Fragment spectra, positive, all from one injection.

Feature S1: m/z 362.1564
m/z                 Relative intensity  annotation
83.0605             4
109.0398            9                   C5H5N2O+
111.0553            4
127.0503            8                   C5H7N2O2+
137.0347            5                   C6H5N2O2+
153.0295            5                   C6H5N2O3+
155.0816            10                  C7H11N2O2+
156.0658            4                   C7H10NO3+
171.0402            7                   C6H7N2O4+
181.0609            14                  C8H9N2O3+
183.0767            4                   C8H11N2O3+
199.0714            26                  C8H11N2O4+
227.1028            100                 C10H15N2O4+
273.1084            10                  C11H17N2O6+
Result: Ion formula probably C14H24N3O8+. Retention time: 2.8 min.

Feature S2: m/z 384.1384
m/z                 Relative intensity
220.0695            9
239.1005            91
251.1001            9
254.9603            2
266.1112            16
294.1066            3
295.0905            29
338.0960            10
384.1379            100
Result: Neutral losses: C2H6O to 338.0960. Ranked ion formulas (unconfirmed): C14H23N3NaO8+ (score 0.08, explains 95%). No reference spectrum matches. Retention time: 2.8 min.

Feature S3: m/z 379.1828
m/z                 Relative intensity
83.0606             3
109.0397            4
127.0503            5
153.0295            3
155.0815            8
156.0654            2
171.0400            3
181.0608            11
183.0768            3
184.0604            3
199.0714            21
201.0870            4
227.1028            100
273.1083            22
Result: Ranked ion formulas (unconfirmed): C14H27N4O8+ (score 0.55, explains 100%). Top candidate: [M+H]+ of C14H26N4O8. Assuming C14H27N4O8+: peaks explained: 273.1083 C11H17N2O6+, 227.1028 C10H15N2O4+, 199.0714 C8H11N2O4+, 181.0608 C8H9N2O3+, 155.0815 C7H11N2O2+, 127.0503 C5H7N2O2+, 109.0397 C5H5N2O+. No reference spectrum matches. Retention time: 2.8 min.

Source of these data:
MS platform: Q Exactive
Preparation in this study: Bile acids coupled to amino acids using ethyl chloroformate and triethylamine with NaHCO3 or NaOH; mixtures analysed by positive mode LC-MS/MS on a Q Exactive.
Material: synthetic conjugated bile acid mixture (bile acids CA, CDCA, DCA, HDCA, UDCA, aMCA, bMCA, gMCA with amino acids)
Method: Q Exactive, positive mode LC-MS/MS
Run type: standard
Title: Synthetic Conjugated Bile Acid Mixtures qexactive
Keywords: bile acids, synthesis, standards
